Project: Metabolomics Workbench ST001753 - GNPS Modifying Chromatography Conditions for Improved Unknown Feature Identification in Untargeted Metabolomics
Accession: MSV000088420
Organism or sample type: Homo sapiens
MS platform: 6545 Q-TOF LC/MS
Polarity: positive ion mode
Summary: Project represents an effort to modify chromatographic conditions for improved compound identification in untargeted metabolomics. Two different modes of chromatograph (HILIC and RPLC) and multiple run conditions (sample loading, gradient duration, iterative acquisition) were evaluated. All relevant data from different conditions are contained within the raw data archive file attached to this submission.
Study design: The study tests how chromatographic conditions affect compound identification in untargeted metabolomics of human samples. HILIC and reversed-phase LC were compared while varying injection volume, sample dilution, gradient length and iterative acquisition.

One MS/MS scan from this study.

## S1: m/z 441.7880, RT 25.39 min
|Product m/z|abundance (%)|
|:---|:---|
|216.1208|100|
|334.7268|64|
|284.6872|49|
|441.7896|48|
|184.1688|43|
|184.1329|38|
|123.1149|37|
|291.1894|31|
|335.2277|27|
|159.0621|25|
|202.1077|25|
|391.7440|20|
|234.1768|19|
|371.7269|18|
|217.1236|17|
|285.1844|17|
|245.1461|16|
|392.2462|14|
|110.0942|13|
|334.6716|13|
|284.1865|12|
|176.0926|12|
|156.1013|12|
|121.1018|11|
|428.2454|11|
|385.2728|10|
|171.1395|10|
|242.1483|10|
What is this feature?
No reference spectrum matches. No formula scored well. Small ions: 121.1018 C9H13+.
